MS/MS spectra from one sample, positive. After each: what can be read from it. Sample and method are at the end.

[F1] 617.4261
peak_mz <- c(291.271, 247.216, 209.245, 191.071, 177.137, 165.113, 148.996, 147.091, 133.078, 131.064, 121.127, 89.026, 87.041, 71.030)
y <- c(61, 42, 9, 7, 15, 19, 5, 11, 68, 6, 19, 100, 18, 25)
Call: Best ion formula, uncertain: C33H61O10+. A better scan would help confirm this. Some main peaks are unassigned, so the spectrum may be mixed. Retention time: 14.9 min.

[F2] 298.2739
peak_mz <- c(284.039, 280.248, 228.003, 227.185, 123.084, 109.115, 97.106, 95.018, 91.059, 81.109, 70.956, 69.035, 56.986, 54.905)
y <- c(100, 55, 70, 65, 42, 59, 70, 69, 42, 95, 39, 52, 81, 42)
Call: Best ion formula, uncertain: C18H36NO2+. Some main peaks are unassigned, so the spectrum may be mixed. Retention time: 15.0 min.

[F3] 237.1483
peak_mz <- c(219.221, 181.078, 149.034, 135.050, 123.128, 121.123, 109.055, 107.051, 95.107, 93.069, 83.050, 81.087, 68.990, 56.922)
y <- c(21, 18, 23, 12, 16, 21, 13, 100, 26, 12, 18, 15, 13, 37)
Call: Composition C14H21O3+; not identified further. A better scan would help confirm this. Some main peaks are unassigned, so the spectrum may be mixed. Retention time: 14.9 min.

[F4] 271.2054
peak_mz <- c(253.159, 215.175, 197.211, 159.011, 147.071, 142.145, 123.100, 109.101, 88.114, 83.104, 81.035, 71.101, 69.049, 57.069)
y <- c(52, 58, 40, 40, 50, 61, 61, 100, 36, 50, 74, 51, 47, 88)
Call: Best ion formula, uncertain: C19H27O+. Some main peaks are unassigned, so the spectrum may be mixed. Retention time: 14.9 min.

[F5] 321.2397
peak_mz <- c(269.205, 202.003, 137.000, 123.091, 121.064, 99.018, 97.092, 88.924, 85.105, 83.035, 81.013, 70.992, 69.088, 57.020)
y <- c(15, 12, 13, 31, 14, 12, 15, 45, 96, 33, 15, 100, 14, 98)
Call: Best ion formula, uncertain: C18H34NaO3+. This ion alone may not settle the call. Some main peaks are unassigned, so the spectrum may be mixed. Retention time: 14.9 min.

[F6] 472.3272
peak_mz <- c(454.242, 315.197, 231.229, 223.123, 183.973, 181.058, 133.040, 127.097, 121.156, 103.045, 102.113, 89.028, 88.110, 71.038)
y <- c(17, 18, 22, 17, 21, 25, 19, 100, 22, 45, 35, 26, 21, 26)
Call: Composition C25H46NO7+; not identified further. A better scan would help confirm this. Some main peaks are unassigned, so the spectrum may be mixed. Retention time: 15.0 min.

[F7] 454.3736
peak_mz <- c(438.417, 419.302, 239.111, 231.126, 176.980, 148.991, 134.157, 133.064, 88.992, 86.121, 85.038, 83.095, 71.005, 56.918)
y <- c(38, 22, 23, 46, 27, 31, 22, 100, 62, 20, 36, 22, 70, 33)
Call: Composition C23H52NO7+; not identified further. A better scan would help confirm this. Some main peaks are unassigned, so the spectrum may be mixed. Retention time: 15.0 min.

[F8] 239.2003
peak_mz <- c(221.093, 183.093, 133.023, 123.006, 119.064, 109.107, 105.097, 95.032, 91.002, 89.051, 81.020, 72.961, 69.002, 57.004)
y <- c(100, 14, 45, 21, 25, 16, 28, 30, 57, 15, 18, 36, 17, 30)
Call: Best ion formula, uncertain: C15H27O2+. A better scan would help confirm this. Some main peaks are unassigned, so the spectrum may be mixed. Retention time: 14.9 min.

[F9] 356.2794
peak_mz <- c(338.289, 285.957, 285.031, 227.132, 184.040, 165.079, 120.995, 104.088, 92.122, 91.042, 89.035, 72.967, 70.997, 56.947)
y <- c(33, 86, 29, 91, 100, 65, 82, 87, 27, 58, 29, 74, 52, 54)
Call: Best ion formula, uncertain: C20H38NO4+. Some main peaks are unassigned, so the spectrum may be mixed. Retention time: 15.0 min.

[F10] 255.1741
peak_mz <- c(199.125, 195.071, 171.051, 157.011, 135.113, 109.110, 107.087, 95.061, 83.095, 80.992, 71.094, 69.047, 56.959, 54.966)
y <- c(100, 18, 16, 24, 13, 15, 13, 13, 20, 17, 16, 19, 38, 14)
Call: No confident match or formula. Retention time: 14.9 min.

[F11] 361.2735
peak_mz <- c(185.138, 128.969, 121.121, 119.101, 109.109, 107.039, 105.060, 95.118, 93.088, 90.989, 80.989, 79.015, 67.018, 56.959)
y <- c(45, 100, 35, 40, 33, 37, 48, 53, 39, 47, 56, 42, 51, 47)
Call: Best ion formula, uncertain: C23H37O3+. Some main peaks are unassigned, so the spectrum may be mixed. Retention time: 15.0 min.

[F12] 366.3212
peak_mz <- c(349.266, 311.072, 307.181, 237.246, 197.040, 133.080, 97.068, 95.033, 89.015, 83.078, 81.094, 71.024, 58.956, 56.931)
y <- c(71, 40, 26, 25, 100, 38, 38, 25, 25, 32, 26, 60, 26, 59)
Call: Composition C19H44NO5+; not identified further. A better scan would help confirm this. Some main peaks are unassigned, so the spectrum may be mixed. Retention time: 14.9 min.

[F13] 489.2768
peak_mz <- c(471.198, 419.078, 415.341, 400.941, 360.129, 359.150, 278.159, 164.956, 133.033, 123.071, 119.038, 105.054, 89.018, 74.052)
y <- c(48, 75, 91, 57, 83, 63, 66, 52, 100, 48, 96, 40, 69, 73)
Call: Not annotated. Retention time: 14.9 min.

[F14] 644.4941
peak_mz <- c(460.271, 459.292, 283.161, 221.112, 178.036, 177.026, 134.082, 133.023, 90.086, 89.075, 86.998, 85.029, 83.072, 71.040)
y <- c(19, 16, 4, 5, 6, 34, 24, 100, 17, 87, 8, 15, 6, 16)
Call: Composition C32H70NO11+; not identified further. A better scan would help confirm this. Some main peaks are unassigned, so the spectrum may be mixed. Retention time: 14.9 min.

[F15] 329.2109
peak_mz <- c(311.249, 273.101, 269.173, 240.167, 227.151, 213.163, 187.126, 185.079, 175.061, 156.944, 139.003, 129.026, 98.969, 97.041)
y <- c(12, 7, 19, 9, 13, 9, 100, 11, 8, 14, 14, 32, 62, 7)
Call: Best ion formula, uncertain: C21H29O3+. A better scan would help confirm this. Some main peaks are unassigned, so the spectrum may be mixed. Retention time: 15.0 min.

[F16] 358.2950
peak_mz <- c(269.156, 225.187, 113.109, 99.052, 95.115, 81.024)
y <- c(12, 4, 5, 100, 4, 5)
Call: Best ion formula, uncertain: C20H40NO4+. A better scan would help confirm this. Retention time: 14.9 min.

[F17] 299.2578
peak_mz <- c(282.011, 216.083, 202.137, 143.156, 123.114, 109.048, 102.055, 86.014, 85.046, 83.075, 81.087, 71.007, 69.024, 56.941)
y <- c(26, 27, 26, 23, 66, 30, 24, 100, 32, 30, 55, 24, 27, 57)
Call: Best ion formula, uncertain: C18H35O3+. Some main peaks are unassigned, so the spectrum may be mixed. Retention time: 15.0 min.

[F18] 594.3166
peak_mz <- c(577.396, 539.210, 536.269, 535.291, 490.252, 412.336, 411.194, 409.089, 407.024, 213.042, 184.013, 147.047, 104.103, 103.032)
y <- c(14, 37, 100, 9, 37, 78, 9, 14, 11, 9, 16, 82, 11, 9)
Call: Composition C29H50NNaO8P+; not identified further. A better scan would help confirm this. Some main peaks are unassigned, so the spectrum may be mixed. Retention time: 15.0 min.

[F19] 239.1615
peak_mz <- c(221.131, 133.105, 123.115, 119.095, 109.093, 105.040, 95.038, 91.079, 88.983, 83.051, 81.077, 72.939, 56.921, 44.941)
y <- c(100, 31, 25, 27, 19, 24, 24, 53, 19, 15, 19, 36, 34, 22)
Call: Not annotated. Retention time: 14.9 min.

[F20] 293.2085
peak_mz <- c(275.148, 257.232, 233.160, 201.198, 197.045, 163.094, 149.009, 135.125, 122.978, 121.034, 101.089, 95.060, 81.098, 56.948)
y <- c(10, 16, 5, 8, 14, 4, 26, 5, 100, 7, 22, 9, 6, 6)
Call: Mass differences fit HCl to 257.232. Retention time: 14.9 min.

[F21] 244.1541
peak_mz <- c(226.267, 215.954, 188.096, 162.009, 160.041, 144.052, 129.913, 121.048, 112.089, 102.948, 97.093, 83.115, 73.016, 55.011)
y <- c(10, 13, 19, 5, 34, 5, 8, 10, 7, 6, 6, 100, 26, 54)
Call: Best ion formula, uncertain: C12H22NO4+. Some main peaks are unassigned, so the spectrum may be mixed. Retention time: 14.9 min.

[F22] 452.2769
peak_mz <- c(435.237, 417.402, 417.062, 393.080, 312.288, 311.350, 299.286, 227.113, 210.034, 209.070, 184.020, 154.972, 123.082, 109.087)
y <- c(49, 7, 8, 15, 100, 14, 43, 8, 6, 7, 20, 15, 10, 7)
ion <- c(NA, NA, NA, NA, "C19H38NO2+", NA, NA, NA, NA, NA, NA, NA, NA, NA)
Call: Best ion formula, uncertain: C21H43NO7P+. (p = 0.59). Retention time: 14.9 min.

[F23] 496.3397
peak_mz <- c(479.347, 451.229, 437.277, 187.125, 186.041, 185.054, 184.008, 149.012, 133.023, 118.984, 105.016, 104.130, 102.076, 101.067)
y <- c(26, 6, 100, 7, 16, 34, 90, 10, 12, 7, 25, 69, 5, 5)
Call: Best ion formula, uncertain: C24H51NO7P+. A better scan would help confirm this. Some main peaks are unassigned, so the spectrum may be mixed. Retention time: 15.0 min.

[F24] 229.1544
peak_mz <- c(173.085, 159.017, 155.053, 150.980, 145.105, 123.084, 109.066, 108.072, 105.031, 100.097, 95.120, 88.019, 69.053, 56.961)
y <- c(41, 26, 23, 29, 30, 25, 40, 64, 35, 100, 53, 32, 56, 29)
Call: Best ion formula, uncertain: C11H21N2O3+. A better scan would help confirm this. Retention time: 14.9 min.

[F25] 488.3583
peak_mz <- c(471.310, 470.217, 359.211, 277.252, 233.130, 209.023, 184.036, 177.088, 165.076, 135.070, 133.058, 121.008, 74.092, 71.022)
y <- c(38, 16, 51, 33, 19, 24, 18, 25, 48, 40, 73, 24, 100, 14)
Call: Composition C26H50NO7+; not identified further. A better scan would help confirm this. Retention time: 14.9 min.

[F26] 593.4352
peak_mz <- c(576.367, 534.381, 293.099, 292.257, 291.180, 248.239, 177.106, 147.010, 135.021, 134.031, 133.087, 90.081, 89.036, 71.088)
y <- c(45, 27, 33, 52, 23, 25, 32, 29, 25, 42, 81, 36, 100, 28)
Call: Not annotated. Retention time: 15.0 min.

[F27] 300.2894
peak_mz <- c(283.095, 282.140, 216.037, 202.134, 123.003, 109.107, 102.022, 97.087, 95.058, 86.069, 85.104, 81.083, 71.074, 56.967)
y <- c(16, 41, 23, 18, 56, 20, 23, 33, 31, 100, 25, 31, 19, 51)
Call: Best ion formula, uncertain: C18H38NO2+. Some main peaks are unassigned, so the spectrum may be mixed. Retention time: 14.9 min.

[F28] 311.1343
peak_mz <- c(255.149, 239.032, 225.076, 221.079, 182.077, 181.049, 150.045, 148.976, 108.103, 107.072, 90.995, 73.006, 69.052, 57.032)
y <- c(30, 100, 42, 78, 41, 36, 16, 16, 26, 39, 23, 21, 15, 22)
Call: Likely metal adduct ion. A better scan would help confirm this. (p = 0.85). Retention time: 14.9 min.

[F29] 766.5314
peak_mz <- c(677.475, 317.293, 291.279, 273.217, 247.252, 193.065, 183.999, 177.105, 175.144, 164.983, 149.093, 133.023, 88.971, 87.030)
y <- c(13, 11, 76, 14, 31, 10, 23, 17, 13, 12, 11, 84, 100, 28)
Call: Best ion formula, uncertain: C39H76NO13+. A better scan would help confirm this. Some main peaks are unassigned, so the spectrum may be mixed. Retention time: 15.0 min.

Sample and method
Source: Homo sapiens
Acquired on: Orbitrap Eclipse
Preparation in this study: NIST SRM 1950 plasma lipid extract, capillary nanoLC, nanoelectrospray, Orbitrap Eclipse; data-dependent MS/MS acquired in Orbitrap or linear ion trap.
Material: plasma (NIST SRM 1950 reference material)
Method: MS/MS in quadrupole linear ion trap
Title: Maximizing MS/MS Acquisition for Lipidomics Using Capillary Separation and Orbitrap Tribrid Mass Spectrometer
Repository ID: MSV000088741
